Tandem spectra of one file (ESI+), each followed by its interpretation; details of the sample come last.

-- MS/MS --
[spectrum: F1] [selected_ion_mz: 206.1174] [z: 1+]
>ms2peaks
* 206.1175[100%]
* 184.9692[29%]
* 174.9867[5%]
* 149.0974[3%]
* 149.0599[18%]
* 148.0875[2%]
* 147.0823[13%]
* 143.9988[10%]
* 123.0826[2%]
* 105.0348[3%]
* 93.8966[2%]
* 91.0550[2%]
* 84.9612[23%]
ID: Ion formula probably C12H16NO2+. RT 1.7 min.

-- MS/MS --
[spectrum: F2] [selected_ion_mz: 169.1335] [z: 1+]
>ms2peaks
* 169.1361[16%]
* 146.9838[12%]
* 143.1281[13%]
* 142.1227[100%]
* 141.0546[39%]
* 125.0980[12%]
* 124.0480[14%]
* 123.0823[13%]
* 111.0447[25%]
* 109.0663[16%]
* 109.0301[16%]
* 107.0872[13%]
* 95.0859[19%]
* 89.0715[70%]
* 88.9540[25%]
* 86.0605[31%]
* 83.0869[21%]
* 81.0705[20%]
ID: C9H17N2O+; most likely C9H16N2O as [M+H]+. No structure assigned. RT 2.4 min.
Peak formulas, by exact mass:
  81.0705: C6H9+ loss of C3H8N2O
  86.0605: C4H8NO+ loss of C5H9N
  89.0715: C3H9N2O+ loss of C6H8
  95.0859: C7H11+ loss of C2H6N2O
  142.1227: C8H16NO+ loss of HCN
  169.1361: C9H17N2O+ (precursor)

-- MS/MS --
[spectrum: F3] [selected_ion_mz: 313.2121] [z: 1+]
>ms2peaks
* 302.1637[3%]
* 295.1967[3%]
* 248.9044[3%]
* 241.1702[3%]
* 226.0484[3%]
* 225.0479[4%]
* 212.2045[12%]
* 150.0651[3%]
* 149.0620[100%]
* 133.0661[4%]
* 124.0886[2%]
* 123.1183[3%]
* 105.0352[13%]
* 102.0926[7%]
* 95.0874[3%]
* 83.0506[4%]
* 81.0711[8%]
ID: Ion formula probably C16H29N2O4+. This ion alone may not settle the call. Much of the strong signal is not assigned to this ion. RT 3.7 min.

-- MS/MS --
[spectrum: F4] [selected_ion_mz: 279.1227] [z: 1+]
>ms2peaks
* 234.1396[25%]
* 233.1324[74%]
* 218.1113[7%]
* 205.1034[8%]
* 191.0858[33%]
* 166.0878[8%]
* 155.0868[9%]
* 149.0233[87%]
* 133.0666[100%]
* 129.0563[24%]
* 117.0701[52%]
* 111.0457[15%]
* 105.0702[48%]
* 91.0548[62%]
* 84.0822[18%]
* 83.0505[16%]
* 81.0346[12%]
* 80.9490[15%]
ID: Neutral losses: C6H10O5 to 117.0701. Low-mass fragments fit 117.0701 C9H9+, 105.0702 C8H9+, 91.0548 C7H7+. Commonly read as 91.0548 (benzyl or tropylium), though other structures fit. RT 4.7 min.

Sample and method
Listed for the study as a whole: Homo sapiens, environmental samples
MS platform: Orbitrap (Q-Exactive)
Study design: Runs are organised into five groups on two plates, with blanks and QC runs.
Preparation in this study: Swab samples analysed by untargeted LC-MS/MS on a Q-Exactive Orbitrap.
Run details: material: swab
Accession: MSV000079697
